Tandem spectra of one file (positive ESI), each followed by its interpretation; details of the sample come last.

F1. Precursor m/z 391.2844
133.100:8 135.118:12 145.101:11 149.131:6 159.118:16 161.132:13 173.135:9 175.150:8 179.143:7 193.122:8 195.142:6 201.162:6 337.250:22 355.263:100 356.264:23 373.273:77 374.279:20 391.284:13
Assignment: Composition C24H39O4+; not identified further. This scan alone may not settle the call. Retention time: 362 s.

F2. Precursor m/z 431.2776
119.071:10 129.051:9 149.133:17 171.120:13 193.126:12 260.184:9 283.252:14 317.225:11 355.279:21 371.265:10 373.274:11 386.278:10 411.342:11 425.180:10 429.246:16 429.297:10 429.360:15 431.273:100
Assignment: Small ions: 149.133 C11H17+, 119.071 C5H11O3+. Retention time: 362 s.

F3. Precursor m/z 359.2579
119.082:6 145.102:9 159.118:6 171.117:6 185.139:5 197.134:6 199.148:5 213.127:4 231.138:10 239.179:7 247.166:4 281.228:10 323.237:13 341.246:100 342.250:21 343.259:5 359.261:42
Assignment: Composition C23H35O3+; not identified further. This scan alone may not settle the call. Retention time: 363 s.

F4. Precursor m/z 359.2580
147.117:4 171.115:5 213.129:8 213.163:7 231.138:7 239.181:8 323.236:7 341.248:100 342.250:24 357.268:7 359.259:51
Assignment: C23H35O3+; most likely C23H34O3 as [M+H]+. No structure assigned. Retention time: 364 s.

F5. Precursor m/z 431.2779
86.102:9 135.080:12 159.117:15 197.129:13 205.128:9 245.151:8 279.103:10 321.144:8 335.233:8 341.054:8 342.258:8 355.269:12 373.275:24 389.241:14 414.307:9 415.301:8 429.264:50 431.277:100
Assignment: Tentative composition C24H40NaO5+. Retention time: 365 s.

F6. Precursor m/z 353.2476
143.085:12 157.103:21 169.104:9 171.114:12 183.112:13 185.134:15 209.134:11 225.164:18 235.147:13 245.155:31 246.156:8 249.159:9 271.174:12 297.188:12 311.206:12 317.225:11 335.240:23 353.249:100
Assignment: Composition C24H33O2+; not identified further. Retention time: 365 s.

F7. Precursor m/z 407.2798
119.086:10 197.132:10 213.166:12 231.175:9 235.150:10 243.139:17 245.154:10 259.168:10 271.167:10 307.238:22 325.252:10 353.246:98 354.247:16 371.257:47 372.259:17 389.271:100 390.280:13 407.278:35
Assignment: Tentative composition C24H39O5+. This ion alone may not settle the call. Retention time: 368 s.

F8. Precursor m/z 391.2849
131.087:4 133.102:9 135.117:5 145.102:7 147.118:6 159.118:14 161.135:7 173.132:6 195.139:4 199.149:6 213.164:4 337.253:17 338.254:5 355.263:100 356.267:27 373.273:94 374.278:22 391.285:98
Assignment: [M+H-H2O]+ of C24H40O5; a weak lead is cholic acid, CC(CCC(=O)O)C1CCC2C3C(O)CC4CC(O)CCC4(C)C3CC(O)C12C or something close to it. Retention time: 373 s.

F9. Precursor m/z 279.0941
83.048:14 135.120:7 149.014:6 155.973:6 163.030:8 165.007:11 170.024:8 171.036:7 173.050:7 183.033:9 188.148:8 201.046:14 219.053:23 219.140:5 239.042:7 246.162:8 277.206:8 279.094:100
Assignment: Tentative composition C18H16OP+. Retention time: 377 s.

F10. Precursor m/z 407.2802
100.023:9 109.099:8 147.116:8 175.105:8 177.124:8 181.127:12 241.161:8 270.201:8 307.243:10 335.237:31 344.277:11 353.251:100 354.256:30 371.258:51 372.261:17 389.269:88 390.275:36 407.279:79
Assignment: C24H39O5+; most likely C24H38O5 as [M+H]+. No structure assigned. Retention time: 378 s.

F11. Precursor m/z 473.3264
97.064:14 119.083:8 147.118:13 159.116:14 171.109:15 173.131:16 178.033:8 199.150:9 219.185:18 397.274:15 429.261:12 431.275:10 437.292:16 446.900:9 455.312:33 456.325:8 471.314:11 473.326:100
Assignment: Tentative composition C29H45O5+. Retention time: 380 s.

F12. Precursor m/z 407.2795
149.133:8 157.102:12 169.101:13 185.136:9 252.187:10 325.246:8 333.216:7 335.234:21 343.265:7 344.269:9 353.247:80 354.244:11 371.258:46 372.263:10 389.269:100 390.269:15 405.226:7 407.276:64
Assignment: Neutral losses: H2O to 389.269, 2 H2O to 371.258. Small ions: 169.101 C13H13+, 157.102 C12H13+, 149.133 C11H17+. Retention time: 387 s.

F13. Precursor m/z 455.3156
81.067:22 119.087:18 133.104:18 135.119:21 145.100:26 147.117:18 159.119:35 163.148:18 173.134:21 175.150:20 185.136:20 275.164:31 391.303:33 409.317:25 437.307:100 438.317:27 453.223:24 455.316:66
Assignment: Tentative composition C29H43O4+. Retention time: 387 s.

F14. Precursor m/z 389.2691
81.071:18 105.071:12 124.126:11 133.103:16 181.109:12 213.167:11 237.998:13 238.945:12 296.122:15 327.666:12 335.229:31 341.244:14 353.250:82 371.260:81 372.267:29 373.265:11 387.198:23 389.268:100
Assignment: C24H37O4+; most likely C24H36O4 as [M+H]+. No structure assigned. Retention time: 387 s.

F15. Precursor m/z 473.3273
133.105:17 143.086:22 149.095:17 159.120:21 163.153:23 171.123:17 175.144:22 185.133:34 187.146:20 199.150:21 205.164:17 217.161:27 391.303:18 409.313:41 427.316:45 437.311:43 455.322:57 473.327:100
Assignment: Composition C29H45O5+; not identified further. This scan alone may not settle the call. Retention time: 388 s.

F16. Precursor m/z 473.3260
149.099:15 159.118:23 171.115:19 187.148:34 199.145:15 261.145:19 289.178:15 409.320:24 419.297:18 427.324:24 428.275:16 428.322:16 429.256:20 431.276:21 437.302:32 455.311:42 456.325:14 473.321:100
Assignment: Small ions: 159.118 C12H15+. Retention time: 388 s.

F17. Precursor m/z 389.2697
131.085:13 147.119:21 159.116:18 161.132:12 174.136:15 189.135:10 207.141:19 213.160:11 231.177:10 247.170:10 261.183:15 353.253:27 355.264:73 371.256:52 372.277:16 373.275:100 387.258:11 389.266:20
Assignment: Composition C24H37O4+; not identified further. Retention time: 388 s.

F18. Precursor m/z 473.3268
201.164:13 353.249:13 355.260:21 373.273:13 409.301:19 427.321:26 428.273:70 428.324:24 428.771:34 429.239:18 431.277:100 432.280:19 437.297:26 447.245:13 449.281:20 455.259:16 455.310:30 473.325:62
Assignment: Tentative composition C29H45O5+. This scan alone may not settle the call. Retention time: 389 s.

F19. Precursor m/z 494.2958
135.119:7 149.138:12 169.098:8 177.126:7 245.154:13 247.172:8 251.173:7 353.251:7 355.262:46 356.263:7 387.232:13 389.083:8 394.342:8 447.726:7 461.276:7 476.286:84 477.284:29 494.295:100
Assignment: Neutral losses: H2O to 476.286. Retention time: 396 s.

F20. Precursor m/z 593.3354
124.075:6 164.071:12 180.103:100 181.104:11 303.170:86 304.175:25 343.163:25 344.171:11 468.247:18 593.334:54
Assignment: [M+H]+ of C33H44N4O6; a weak lead is Urobilinogen, CCC1=C(C)C(Cc2[nH]c(Cc3[nH]c(CC4NC(=O)C(C)=C4CC)c(C)c3CCC(=O)O)c(CCC(=O)O)c2C)NC1=O or something close to it. Retention time: 396 s.
Candidates for C33H44N4O6 [M+H]+, with the chance of each: Urobilinogen, CCC1=C(C)C(Cc2[nH]c(Cc3[nH]c(CC4NC(=O)C(C)=C4CC)c(C)c3CCC(=O)O)c(CCC(=O)O)c2C)NC1=O (0.39); CCC1=C(C)C(Cc2[nH]c(Cc3[nH]c(CC4NC(=O)C(CC)=C4C)c(C)c3CCC(=O)O)c(CCC(=O)O)c2C)NC1=O (0.06); other (0.55)

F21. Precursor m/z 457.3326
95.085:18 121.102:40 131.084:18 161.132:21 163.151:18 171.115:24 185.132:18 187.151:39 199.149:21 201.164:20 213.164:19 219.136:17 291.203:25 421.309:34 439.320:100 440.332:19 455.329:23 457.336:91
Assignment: Unassigned. Retention time: 397 s.

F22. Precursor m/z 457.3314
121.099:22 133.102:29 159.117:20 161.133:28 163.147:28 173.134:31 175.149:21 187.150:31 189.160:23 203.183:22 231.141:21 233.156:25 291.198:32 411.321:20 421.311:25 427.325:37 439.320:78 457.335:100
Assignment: Composition C29H45O4+; not identified further. This scan alone may not settle the call. Retention time: 398 s.

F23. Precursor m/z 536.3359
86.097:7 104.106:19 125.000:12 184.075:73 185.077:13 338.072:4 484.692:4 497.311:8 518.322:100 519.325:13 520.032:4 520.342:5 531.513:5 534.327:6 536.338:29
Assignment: Tentative composition C26H51NO8P+. This scan alone may not settle the call. Retention time: 398 s.

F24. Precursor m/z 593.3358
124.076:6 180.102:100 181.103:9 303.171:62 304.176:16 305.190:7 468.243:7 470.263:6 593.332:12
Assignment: [M+H]+ of C33H44N4O6; a weak lead is Urobilinogen, CCC1=C(C)C(Cc2[nH]c(Cc3[nH]c(CC4NC(=O)C(C)=C4CC)c(C)c3CCC(=O)O)c(CCC(=O)O)c2C)NC1=O or something close to it. Likely class: Tetrapyrroles and derivatives. Retention time: 399 s.
Candidates for C33H44N4O6 [M+H]+, with the chance of each: Urobilinogen, CCC1=C(C)C(Cc2[nH]c(Cc3[nH]c(CC4NC(=O)C(C)=C4CC)c(C)c3CCC(=O)O)c(CCC(=O)O)c2C)NC1=O (0.37); CCC1=C(C)C(Cc2[nH]c(Cc3[nH]c(CC4NC(=O)C(CC)=C4C)c(C)c3CCC(=O)O)c(CCC(=O)O)c2C)NC1=O (0.06); other (0.57)

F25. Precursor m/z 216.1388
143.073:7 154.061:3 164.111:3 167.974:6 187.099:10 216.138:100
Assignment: C14H18NO+; most likely C14H17NO as [M+H]+. No structure assigned. Retention time: 400 s.

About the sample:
Source: Mus musculus
Mass spectrometer: Bruker impact HD (Q-TOF)
Preparation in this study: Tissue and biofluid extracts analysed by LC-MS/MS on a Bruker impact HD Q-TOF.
Treatment: saline (vehicle control)
Material: colon
Time: embryonic day 17.5
Dataset: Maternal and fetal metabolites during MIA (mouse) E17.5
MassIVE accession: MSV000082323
